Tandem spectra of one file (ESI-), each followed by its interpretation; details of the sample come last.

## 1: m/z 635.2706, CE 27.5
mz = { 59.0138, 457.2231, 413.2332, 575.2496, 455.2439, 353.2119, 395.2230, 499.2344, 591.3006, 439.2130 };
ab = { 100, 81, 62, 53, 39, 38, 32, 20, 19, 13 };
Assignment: Tentative composition C32H43O13-. Confidence 0.90.
Fragment ions: 59.0138: C2H3O2-; 395.2230: C25H31O4-; 413.2332: C25H33O5-; 439.2130: C26H31O6-; 455.2439: C27H35O6-; 457.2231: C26H33O7-; 499.2344: C28H35O8-; 575.2496: C30H39O11- (C2H4O2 lost)

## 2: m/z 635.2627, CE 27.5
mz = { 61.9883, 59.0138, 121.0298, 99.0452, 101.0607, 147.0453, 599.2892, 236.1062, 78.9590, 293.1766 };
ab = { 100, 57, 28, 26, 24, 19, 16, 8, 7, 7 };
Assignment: Small ions: 101.0607 C5H9O2-, 99.0452 C5H7O2-, 59.0138 C2H3O2-. No confident formula. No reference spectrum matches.

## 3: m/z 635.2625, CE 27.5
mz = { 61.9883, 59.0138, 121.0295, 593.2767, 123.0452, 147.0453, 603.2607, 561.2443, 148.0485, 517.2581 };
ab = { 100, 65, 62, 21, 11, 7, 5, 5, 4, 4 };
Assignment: Small ions: 123.0452 C7H7O2-, 59.0138 C2H3O2-. No confident formula. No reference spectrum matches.

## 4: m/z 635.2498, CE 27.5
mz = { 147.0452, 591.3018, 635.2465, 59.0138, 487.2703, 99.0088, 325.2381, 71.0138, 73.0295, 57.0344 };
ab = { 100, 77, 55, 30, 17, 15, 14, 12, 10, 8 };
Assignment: Small ions: 99.0088 C4H3O3-, 73.0295 C3H5O2-, 71.0138 C3H3O2-, 59.0138 C2H3O2-, 57.0344 C3H5O-. No confident formula. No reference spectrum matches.

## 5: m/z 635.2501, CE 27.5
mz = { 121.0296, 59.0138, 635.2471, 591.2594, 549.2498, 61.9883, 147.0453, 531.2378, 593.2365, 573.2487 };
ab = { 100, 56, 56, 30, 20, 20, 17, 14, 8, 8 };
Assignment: Losses from the precursor: C3H2O3 to 549.2498. Small ions: 59.0138 C2H3O2-. No confident formula. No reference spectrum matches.

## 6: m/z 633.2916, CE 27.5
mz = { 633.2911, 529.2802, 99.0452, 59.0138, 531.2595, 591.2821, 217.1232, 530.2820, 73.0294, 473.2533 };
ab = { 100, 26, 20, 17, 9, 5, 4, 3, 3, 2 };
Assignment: C33H45O12-; most likely C33H46O12 as [M-H]-. No structure assigned. Confidence 0.96.
Fragment ions: 59.0138: C2H3O2-; 73.0294: C3H5O2-; 99.0452: C5H7O2-; 217.1232: C14H17O2-; 591.2821: C31H43O11- (C2H2O lost); 633.2911: precursor
Ranked candidates for C33H46O12 [M-H]-: CC(=O)OC1C2OC2CC2C(O)C(O)C3C(C(C)C(OC(C)=O)C4(C)C3C(O)C3C4C(C)C4OC45OC(=O)C(C)(O)C35C)C21C: 15%; COC1CC2CC3OC3C(O)C2(C)C2C(OC(C)=O)C(OC(C)=O)C3(C)C(C(O)C4C3C(C)C3OC35OC(=O)C(C)(O)C45C)C12: 4%; CC(=O)OC1CC2C(C)(C)OC3C(O)C(=O)OC32CC2(O)CCC34OC(C5CC(C)C(=O)O5)C(C)C3CC(OC(C)=O)C4(C)C12 (in silico): 3%; other: 78%

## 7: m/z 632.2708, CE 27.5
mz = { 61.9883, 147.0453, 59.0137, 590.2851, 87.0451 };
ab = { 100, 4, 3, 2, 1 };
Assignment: Formula candidates: C32H42NO12-, score 0.63. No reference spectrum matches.

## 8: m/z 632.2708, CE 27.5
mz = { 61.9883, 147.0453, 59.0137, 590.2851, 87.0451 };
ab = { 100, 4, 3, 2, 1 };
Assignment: Formula candidates: C32H42NO12-, score 0.63. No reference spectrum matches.

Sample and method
Source given for the study: Melia azedarach
Mass spectrometer: Q Exactive
Study: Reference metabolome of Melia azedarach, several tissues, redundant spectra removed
